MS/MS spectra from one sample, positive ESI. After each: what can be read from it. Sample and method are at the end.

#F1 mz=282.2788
large [>20%]: [247.2423 [C18H31+ (H2O + NH3 lost)] / 265.2527 [C18H33O+ (NH3 lost)] / 282.2793 [C18H36NO+ precursor]]
small [<20%]: [97.1010 [C7H13+ (C11H23NO lost)] / 111.1168 [C8H15+ (C10H21NO lost)] / 114.0913 [C6H12NO+ (C12H24 lost)] / 128.1070 [C7H14NO+ (C11H22 lost)] / 135.1170 [C10H15+ (C8H21NO lost)] / 149.1326 [C11H17+ (C7H19NO lost)] / 163.1482]
Assignment: A weak lead: FA 18:1 amide, C18H35NO, [M+H]+. It comes off at 7.8 min.

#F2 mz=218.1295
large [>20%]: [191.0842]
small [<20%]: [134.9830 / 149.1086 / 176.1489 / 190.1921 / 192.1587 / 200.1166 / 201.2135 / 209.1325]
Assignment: Tentative composition C12H16N3O+. May be an in-source fragment. Much of the strong signal is not assigned to this ion. It comes off at 8.3 min.

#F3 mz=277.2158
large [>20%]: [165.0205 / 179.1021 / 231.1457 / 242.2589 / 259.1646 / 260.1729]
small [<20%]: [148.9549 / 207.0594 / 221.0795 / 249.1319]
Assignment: Ion formula C18H29O2+; adduct and structure open. A better scan would help confirm this. Much of the strong signal is not assigned to this ion. It comes off at 7.9 min.

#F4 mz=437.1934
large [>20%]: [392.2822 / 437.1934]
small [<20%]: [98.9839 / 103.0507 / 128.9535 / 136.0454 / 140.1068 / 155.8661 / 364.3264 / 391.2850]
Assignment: Tentative composition C24H30NaO6+. A better scan would help confirm this. It comes off at 9.1 min.

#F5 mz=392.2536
large [>20%]: [292.2021 [C16H26N3O2+ (C5H8O2 lost)] / 337.0233]
small [<20%]: [149.0238 [C8H5O3+] / 150.0267]
Assignment: Tentative composition C21H34N3O4+. It comes off at 6.6 min.

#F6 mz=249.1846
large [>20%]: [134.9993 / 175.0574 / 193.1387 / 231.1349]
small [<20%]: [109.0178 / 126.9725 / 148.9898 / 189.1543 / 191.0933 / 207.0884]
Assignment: Ion formula C16H25O2+; adduct and structure open. A better scan would help confirm this. Much of the strong signal is not assigned to this ion. It comes off at 8.4 min.

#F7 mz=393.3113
large [>20%]: [393.3114 [C23H41N2O3+ precursor]]
small [<20%]: [123.1169 [C9H15+] / 140.1437 [C9H18N+] / 254.1749 [C14H24NO3+ (C9H17N lost)] / 292.2020 / 293.2054 / 320.2220 [C19H30NO3+ (C4H11N lost)] / 337.0235 / 348.2282 / 376.2849 [C23H38NO3+ (NH3 lost)]]
Assignment: Tentative composition C23H41N2O3+. A better scan would help confirm this. It comes off at 6.0 min.

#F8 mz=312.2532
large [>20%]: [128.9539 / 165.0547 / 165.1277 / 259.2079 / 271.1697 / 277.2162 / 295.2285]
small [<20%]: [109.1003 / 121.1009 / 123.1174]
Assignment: Ion formula C18H34NO3+; adduct and structure open. It comes off at 8.6 min.

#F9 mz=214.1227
large [>20%]: [214.1227 [C14H16NO+ precursor]]
small [<20%]: [114.0910 [C6H12NO+ (C8H4 lost)] / 141.0008 / 145.0640 [C10H9O+ (C4H7N lost)] / 159.0803 [C11H11O+ (C3H5N lost)] / 185.0853 / 186.0914 [C12H12NO+ (C2H4 lost)] / 187.0747 / 187.0941 / 187.1117 [C13H15O+ (HCN lost)]]
Assignment: Tentative composition C14H16NO+. It comes off at 9.3 min.

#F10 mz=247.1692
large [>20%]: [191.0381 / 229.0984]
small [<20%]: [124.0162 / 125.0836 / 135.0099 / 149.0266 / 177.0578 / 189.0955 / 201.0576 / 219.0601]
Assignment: Ion formula C16H23O2+; adduct and structure open. A better scan would help confirm this. Much of the strong signal is not assigned to this ion. It comes off at 9.1 min.

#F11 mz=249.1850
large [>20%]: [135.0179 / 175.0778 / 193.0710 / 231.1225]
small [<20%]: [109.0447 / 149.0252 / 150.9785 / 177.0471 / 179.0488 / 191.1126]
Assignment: Ion formula C16H25O2+; adduct and structure open. A better scan would help confirm this. Much of the strong signal is not assigned to this ion. It comes off at 9.3 min.

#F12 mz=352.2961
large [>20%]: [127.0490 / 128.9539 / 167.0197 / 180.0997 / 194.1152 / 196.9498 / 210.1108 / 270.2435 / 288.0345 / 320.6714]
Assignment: Tentative composition C20H38N3O2+. A better scan would help confirm this. It comes off at 8.6 min.

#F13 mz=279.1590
large [>20%]: [109.1010 [C8H13+ (C8H10O4 lost)] / 149.0599 [C9H9O2+ (C7H14O2 lost)] / 261.1489 [C16H21O3+ (H2O lost)] / 261.2215 / 262.2251 / 279.1576 [C16H23O4+ precursor]]
small [<20%]: [95.0853 [C7H11+ (C9H12O4 lost)] / 123.1171 [C9H15+ (C7H8O4 lost)] / 135.1169 [C10H15+ (C6H8O4 lost)] / 261.1861]
Assignment: Ion formula C16H23O4+; adduct and structure open. It comes off at 6.5 min.

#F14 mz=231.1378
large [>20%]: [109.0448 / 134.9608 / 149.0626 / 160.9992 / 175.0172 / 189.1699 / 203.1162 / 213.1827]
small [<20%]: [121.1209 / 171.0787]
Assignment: Ion formula C15H19O2+; adduct and structure open. A better scan would help confirm this. Much of the strong signal is not assigned to this ion. It comes off at 9.1 min.

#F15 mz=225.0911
large [>20%]: [165.0700 [C13H9+ (C2H4O2 lost)] / 197.0963 [C14H13O+ (CO lost)] / 225.0913 [C15H13O2+ precursor]]
small [<20%]: [105.0332 [C7H5O+ (C8H8O lost)]]
Assignment: Tentatively methyl 2-hydroxy-2,2-diphenylacetate, COC(=O)C(O)(c1ccccc1)c1ccccc1 (C15H14O3, [M+H-H2O]+). It comes off at 8.6 min.
Ranked candidates for C15H14O3 [M+H-H2O]+: methyl 2-hydroxy-2,2-diphenylacetate, COC(=O)C(O)(c1ccccc1)c1ccccc1 0.69 | not listed 0.31

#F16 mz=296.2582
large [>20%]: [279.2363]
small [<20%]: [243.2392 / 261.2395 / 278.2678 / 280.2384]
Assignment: Ion formula C18H34NO2+; adduct and structure open. A better scan would help confirm this. Much of the strong signal is not assigned to this ion. It comes off at 8.7 min.

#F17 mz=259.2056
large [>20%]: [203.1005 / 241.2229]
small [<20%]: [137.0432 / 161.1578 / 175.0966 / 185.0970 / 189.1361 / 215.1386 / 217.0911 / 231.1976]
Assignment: Ion formula C18H27O+; adduct and structure open. A better scan would help confirm this. Much of the strong signal is not assigned to this ion. It comes off at 8.7 min.

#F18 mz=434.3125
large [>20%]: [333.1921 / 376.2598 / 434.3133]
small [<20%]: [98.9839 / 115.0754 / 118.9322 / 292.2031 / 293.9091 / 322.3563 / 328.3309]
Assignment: Fragments with one fitting formula: 115.0754 C6H11O2+. It comes off at 6.6 min.

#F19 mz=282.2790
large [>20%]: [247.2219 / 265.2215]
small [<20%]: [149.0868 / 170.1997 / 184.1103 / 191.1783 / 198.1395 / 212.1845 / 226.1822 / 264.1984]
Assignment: Tentative composition C18H36NO+. A better scan would help confirm this. Much of the strong signal is not assigned to this ion. It comes off at 6.7 min.

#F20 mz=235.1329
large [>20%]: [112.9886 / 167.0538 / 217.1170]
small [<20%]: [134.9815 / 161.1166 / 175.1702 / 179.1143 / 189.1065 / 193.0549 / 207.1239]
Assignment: Ion formula C14H19O3+; adduct and structure open. A better scan would help confirm this. Much of the strong signal is not assigned to this ion. It comes off at 6.8 min.

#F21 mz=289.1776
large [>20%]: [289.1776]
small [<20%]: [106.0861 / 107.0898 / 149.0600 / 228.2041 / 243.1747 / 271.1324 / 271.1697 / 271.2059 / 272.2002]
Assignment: Fragments with one fitting formula: 106.0861 C4H12NO2+. It comes off at 8.7 min.

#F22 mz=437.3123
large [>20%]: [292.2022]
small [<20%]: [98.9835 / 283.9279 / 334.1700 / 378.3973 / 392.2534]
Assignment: Ranked ion formulas (unconfirmed): C23H41N4O4+, score 0.21. It comes off at 6.7 min.

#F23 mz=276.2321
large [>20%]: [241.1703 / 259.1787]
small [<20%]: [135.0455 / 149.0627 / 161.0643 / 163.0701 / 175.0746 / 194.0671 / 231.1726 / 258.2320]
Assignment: Ion formula C18H30NO+; adduct and structure open. A better scan would help confirm this. Much of the strong signal is not assigned to this ion. It comes off at 8.9 min.

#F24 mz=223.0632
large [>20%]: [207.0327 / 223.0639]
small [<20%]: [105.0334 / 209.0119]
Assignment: Likely siloxane background ion. It comes off at 8.1 min.

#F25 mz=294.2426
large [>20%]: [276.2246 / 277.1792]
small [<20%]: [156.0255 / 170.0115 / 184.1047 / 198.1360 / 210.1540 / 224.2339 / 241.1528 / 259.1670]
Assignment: Ion formula C18H32NO2+; adduct and structure open. A better scan would help confirm this. Much of the strong signal is not assigned to this ion. It comes off at 6.4 min.

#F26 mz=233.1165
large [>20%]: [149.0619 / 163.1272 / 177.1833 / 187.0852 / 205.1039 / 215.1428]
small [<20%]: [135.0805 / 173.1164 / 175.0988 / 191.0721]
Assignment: Ion formula C14H17O3+; adduct and structure open. A better scan would help confirm this. Much of the strong signal is not assigned to this ion. It comes off at 7.9 min.

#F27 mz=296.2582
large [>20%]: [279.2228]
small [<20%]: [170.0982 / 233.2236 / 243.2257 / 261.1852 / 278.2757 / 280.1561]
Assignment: Ion formula C18H34NO2+; adduct and structure open. A better scan would help confirm this. Much of the strong signal is not assigned to this ion. It comes off at 7.1 min.

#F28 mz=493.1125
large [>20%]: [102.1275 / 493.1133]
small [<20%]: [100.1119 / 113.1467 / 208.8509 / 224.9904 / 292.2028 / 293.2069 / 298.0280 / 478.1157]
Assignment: Fragments with one fitting formula: 102.1275 C6H16N+, 100.1119 C6H14N+. It comes off at 6.5 min.

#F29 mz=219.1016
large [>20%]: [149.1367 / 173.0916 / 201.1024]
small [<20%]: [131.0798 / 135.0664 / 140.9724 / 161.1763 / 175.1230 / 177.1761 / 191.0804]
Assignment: Ion formula C13H15O3+; adduct and structure open. A better scan would help confirm this. Much of the strong signal is not assigned to this ion. It comes off at 6.2 min.

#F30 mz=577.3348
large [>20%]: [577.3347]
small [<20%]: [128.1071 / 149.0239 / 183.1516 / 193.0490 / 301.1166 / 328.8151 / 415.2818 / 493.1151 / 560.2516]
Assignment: Tentative composition C30H50NaO9+. A better scan would help confirm this. It comes off at 9.5 min.

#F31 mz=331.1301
large [>20%]: [175.0155 [C6H8O4P+ (C9H16O2 lost)] / 331.1305 [C15H24O6P+ precursor]]
small [<20%]: [98.9840 / 101.0596 [C5H9O2+] / 149.0596 / 227.0473 [C10H12O4P+ (C5H12O2 lost)] / 231.0783 [C10H16O4P+ (C5H8O2 lost)] / 275.0681 [C11H16O6P+ (C4H8 lost)]]
Assignment: Tentative composition C15H24O6P+. It comes off at 9.1 min.
Ranked candidates for C15H23O6P [M+H]+: CCCCOP(=O)(OCC1(CO)COC1)Oc1ccccc1 (in silico) 0.15 | not listed 0.85

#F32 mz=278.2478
large [>20%]: [243.2060 / 260.2307 / 261.2453 [C18H31N+•]]
small [<20%]: [156.1355 / 163.0954 / 177.1399 / 182.1342 / 194.1025 / 196.1676 / 222.1531]
Assignment: Tentative composition C18H32NO+. It comes off at 9.1 min.

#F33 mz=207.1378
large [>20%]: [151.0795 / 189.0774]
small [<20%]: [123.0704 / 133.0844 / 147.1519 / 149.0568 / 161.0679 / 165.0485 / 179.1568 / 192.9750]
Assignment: Ion formula C13H19O2+; adduct and structure open. A better scan would help confirm this. Much of the strong signal is not assigned to this ion. It comes off at 8.1 min.

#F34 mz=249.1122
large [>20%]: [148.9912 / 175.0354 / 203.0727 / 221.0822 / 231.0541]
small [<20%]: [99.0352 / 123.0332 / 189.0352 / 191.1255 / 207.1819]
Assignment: Ion formula C14H17O4+; adduct and structure open. A better scan would help confirm this. Much of the strong signal is not assigned to this ion. It comes off at 6.5 min.

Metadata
Sample origin: Homo sapiens
MS platform: LTQ Orbitrap Velos
Study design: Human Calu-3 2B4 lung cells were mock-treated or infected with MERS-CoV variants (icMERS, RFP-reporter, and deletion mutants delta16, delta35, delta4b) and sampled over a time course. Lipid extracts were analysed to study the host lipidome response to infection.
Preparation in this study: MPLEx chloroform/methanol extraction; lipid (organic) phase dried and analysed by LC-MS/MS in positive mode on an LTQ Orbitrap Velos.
Time: 12 hours
Treatment: icMERS-CoV infection
Material: Calu-3 2B4 cells
Method: lipidomics, positive mode
Study: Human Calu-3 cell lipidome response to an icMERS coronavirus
